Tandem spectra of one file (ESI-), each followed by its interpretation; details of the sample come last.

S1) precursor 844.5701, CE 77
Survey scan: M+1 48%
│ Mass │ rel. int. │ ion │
│ 78.9588 │ 1.00 │ O3P- │
│ 125.0007 │ 0.13 │ C2H6O4P- │
│ 152.9959 │ 0.05 │ C3H6O5P- │
│ 253.2168 │ 0.04 │ C16H29O2- │
│ 255.2322 │ 0.07 │ C16H31O2- │
│ 279.2326 │ 0.16 │ C18H31O2- │
│ 281.2479 │ 0.30 │ C18H33O2- │
Call: Tentative composition C45H83NO11P-. Estimated probability 0.59. Retention 3.4 min.
Ranked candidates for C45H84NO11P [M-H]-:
- CCCCCCCCC=CCCCCCCCC(=O)OCC(COP(=O)(O)OCCNC(=O)OCCOC)OC(=O)CCCCCCCC=CCCCCCCCC 13%
- something else 87%

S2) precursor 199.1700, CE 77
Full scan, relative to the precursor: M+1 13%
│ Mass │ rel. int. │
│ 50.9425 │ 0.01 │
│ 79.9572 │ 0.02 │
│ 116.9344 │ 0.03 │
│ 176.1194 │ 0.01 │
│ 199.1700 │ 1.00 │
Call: C12H23O2-; most likely C12H24O2 as [M-H]-. No structure assigned. Retention 3.4 min.

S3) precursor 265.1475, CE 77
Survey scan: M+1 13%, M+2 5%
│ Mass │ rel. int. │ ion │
│ 79.9572 │ 0.48 │  │
│ 95.9520 │ 0.10 │  │
│ 96.9598 │ 1.00 │ HO4S- │
│ 265.1473 │ 0.19 │ C12H25O4S- precursor │
Call: [M-H]- of C12H26O4S; a weak lead is Dodecyl sulfate, CCCCCCCCCCCCOS(=O)(=O)O or something close to it. Likely class: Organic sulfuric acids and derivatives. Estimated probability 0.61. Retention 3.4 min.
Ranked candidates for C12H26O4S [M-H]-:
- Dodecyl sulfate, CCCCCCCCCCCCOS(=O)(=O)O 61%
- something else 39%

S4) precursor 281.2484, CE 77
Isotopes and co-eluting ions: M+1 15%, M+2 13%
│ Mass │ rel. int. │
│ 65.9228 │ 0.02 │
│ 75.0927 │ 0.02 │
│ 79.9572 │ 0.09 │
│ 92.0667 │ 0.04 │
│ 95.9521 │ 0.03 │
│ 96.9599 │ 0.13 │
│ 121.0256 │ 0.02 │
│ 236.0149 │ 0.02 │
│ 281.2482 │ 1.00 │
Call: Composition C18H33O2-; not identified further. Retention 3.4 min.

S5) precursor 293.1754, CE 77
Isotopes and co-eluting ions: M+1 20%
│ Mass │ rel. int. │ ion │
│ 78.9588 │ 0.10 │  │
│ 79.9571 │ 0.15 │  │
│ 96.9598 │ 0.30 │  │
│ 114.9360 │ 0.42 │  │
│ 116.9342 │ 0.05 │  │
│ 123.9018 │ 0.10 │  │
│ 148.0526 │ 0.12 │ C9H8O2-• │
│ 177.0915 │ 0.08 │ C11H13O2- │
│ 192.1153 │ 0.10 │ C12H16O2-• │
│ 205.1231 │ 0.13 │ C13H17O2- (loss of C4H8O2) │
│ 212.8344 │ 0.08 │  │
│ 214.8314 │ 0.05 │  │
│ 220.1464 │ 0.74 │ C14H20O2-• │
│ 221.1539 │ 1.00 │ C14H21O2- (loss of C3H4O2) │
│ 222.1578 │ 0.18 │  │
│ 236.1049 │ 0.34 │ C13H16O4-• │
│ 237.1074 │ 0.05 │  │
Call: [M-H]- of C17H26O4; probably CC(C)(C)C1=CC(O)(CCC(=O)O)C=C(C(C)(C)C)C1=O or a near isomer. Estimated probability 0.88. Retention 3.4 min.
Ranked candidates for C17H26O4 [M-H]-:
- CC(C)(C)C1=CC(O)(CCC(=O)O)C=C(C(C)(C)C)C1=O 38%
- something else 62%

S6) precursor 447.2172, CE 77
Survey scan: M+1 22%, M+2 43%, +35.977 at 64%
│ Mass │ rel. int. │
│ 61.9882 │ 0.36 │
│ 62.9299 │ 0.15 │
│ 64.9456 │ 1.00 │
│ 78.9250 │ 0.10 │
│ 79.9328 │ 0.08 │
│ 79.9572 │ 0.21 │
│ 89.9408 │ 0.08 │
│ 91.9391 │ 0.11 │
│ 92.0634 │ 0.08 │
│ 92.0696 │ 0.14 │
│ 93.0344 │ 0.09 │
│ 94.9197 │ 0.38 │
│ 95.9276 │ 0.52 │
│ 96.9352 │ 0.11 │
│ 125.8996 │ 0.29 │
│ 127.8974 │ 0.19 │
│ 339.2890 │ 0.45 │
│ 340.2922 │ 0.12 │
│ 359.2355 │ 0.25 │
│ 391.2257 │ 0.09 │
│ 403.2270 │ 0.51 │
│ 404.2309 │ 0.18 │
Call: Mass differences fit CO2 to 403.2270. No formula scored well. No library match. Retention 3.4 min.

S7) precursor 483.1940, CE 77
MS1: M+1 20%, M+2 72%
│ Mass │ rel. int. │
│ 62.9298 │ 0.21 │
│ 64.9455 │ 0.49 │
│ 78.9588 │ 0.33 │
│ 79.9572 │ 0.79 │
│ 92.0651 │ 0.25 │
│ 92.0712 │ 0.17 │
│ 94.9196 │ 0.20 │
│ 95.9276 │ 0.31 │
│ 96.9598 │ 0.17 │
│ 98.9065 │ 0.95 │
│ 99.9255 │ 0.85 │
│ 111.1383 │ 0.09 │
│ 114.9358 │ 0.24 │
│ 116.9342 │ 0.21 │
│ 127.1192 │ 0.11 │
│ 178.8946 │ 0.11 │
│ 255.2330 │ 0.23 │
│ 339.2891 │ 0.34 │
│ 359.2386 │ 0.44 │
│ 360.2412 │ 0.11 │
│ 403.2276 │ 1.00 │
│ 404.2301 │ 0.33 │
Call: Mass differences fit HPO3 to 403.2276. No formula scored well. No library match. Retention 3.4 min.

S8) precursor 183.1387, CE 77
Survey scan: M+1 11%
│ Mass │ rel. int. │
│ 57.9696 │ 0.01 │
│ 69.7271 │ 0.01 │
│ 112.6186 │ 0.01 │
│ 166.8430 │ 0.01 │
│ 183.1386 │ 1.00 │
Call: Tentative composition C11H19O2-. This scan alone may not settle the call. Retention 3.4 min.

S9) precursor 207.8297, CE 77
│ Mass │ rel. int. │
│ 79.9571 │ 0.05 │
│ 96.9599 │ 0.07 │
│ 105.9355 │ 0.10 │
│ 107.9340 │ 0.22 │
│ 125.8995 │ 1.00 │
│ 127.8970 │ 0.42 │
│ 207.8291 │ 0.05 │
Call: Reads as inorganic or metal-containing ion. Estimated probability 0.80. Retention 3.4 min.

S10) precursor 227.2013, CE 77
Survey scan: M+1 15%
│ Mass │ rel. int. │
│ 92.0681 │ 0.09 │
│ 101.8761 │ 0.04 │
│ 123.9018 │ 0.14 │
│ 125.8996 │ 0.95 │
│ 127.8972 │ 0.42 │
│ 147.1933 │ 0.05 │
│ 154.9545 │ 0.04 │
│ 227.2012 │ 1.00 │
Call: Composition C14H27O2-; not identified further. Some main peaks are unassigned, so the spectrum may be mixed. Retention 3.5 min.

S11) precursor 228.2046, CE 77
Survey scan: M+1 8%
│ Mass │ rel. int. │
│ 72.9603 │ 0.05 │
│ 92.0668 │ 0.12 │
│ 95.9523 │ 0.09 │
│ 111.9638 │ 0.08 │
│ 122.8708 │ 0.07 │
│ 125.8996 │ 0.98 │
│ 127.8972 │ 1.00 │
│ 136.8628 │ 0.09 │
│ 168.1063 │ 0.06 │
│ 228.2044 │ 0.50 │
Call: Composition C14H27O2-; not identified further. The selected precursor is its M+1 isotope peak. Retention 3.5 min.

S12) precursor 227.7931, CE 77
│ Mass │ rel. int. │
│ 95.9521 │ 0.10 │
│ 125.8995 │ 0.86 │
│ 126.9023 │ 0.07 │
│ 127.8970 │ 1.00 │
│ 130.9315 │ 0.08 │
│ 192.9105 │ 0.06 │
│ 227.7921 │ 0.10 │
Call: Reads as inorganic or metal-containing ion. Estimated probability 0.80. The spectrum may be mixed. Retention 3.5 min.

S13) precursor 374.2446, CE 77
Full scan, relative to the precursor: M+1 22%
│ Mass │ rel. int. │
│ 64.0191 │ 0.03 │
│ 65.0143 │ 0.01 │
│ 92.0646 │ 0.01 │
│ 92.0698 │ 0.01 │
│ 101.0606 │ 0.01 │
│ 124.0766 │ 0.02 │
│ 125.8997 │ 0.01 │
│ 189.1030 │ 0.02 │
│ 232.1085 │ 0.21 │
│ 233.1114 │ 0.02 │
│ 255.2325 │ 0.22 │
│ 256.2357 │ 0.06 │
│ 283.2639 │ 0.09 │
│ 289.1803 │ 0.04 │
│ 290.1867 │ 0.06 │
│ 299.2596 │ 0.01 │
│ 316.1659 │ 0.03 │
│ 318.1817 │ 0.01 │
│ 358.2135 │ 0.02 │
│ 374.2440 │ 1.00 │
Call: Tentative composition C21H32N3O3-. The call may need more than this one scan. Retention 3.5 min.

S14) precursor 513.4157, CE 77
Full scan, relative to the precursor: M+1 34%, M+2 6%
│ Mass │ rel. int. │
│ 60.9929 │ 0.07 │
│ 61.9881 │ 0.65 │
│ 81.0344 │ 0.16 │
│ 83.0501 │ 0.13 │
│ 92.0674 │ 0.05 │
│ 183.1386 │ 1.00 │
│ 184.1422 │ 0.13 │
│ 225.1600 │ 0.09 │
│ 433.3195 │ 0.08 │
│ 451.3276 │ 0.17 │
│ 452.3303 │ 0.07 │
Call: No formula scored well. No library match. Retention 3.5 min.

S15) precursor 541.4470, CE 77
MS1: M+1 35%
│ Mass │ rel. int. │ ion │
│ 78.9588 │ 0.11 │  │
│ 183.1386 │ 1.00 │ C11H19O2- │
│ 184.1415 │ 0.08 │  │
Call: Tentative composition C32H61O6-. Estimated probability 0.74. Retention 3.5 min.

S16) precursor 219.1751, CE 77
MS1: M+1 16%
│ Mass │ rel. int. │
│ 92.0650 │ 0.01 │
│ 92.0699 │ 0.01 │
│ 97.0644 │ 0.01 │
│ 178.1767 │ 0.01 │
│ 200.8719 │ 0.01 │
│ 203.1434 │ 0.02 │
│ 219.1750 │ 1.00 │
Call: C15H23O-; most likely C15H24O as [M-H]-. No structure assigned. Retention 3.5 min.

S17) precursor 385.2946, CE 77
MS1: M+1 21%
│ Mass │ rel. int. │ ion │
│ 92.0686 │ 0.07 │  │
│ 323.2949 │ 1.00 │ C21H39O2- (loss of CH2O3) │
│ 324.2987 │ 0.34 │  │
│ 367.2846 │ 0.29 │ C22H39O4- (loss of H2O) │
│ 368.2904 │ 0.08 │  │
│ 385.2944 │ 0.15 │ C22H41O5- precursor │
Call: C22H41O5-; most likely C22H42O5 as [M-H]-. No structure assigned. Likely class: Fatty Acyls. Estimated probability 0.78. Retention 3.5 min.
Ranked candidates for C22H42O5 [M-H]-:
- 10-(9-carboxy-2-methylnonoxy)-9-methyldecanoic acid, CC(CCCCCCCC(=O)O)COCC(C)CCCCCCCC(=O)O 5%
- O=C(O)CCCCCCCCCCC(O)CCCCCCCCCC(=O)O (in silico) 4%
- O=C(O)CCCCCCCCCCOCCCCCCCCCCC(=O)O (in silico) 4%
- something else 87%

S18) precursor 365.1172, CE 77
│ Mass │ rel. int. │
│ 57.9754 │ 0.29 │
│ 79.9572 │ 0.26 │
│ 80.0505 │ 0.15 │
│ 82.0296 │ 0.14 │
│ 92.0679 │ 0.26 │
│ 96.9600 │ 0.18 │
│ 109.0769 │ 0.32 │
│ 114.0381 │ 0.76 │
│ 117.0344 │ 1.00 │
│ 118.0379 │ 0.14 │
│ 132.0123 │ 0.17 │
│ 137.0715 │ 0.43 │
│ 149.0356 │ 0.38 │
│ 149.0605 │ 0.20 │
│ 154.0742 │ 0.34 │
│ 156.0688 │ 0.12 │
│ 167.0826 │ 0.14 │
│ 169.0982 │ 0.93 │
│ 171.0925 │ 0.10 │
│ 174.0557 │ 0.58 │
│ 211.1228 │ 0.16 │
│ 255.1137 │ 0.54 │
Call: Ranked ion formulas (unconfirmed): C17H21N2O5S- 0.87. Top candidate: [M-H]- of C17H22N2O5S. If C17H21N2O5S-: peaks explained: 255.1137 C15H15N2O2-, 211.1228 C14H15N2-, 174.0557 C10H8NO2-, 171.0925 C11H11N2-, 169.0982 C8H13N2O2-, 167.0826 C8H11N2O2-, 149.0605 C9H9O2-, 149.0356 C7H5N2O2-, 137.0715 C7H9N2O-, 132.0123 C4H6NO2S-, 117.0344 C8H5O-, 114.0381 C5H8NS-, 109.0769 C6H9N2-, 96.9600 HO4S-, 82.0296 C4H4NO-, 80.0505 C5H6N-, 57.9754 CNS-. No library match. The spectrum may be mixed. Retention 3.5 min.

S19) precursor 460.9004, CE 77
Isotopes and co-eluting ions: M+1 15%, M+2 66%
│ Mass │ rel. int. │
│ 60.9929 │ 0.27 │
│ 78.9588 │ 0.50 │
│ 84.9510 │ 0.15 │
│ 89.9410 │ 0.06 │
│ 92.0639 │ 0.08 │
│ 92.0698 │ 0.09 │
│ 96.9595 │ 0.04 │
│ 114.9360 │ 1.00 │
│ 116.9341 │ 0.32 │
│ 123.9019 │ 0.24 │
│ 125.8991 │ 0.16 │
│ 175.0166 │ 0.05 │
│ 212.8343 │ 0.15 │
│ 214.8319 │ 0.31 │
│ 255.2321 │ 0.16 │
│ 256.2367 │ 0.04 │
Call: Reads as inorganic or metal-containing ion. Estimated probability 0.65. Retention 3.6 min.

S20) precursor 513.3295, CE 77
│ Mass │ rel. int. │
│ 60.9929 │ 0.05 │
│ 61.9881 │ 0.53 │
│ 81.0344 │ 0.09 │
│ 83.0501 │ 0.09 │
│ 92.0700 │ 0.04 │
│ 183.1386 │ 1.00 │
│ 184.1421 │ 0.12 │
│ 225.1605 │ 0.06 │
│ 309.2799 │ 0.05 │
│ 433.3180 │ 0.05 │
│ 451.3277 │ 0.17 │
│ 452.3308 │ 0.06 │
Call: No formula scored well. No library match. The spectrum may be mixed. Retention 3.6 min.

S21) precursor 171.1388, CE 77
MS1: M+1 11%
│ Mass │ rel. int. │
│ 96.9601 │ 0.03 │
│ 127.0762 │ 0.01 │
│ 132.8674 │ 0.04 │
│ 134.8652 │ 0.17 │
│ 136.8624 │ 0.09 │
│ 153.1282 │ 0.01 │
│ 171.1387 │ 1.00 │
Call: C10H19O2-; most likely C10H20O2 as [M-H]-. No structure assigned. Retention 3.6 min.

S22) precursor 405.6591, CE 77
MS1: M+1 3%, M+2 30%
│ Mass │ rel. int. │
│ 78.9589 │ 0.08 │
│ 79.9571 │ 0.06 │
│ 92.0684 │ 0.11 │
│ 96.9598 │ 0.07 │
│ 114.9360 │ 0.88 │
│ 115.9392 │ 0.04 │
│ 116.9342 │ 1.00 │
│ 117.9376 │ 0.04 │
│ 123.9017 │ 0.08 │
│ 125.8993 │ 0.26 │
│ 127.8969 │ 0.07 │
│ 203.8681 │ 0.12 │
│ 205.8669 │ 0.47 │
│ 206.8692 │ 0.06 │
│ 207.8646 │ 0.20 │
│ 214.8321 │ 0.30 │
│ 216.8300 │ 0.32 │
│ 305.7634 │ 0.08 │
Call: Reads as inorganic or metal-containing ion. Estimated probability 0.80. Retention 3.6 min.

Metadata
Mass spectrometer: Thermo Q Exactive Orbitrap
Sample: method: MS/MS negative mode; run type: pooled QC; material: Cultured cells; chromatography: HILIC; SeQuant ZIC-pHILIC (150 x 4.2 mm, 5 um)
Data set: Chemoresistant Cancer Cell Lines are Characterized by Migratory, Amino Acid Metabolism, Protein Catabolism and IFN1 Signalling Perturbations
Repository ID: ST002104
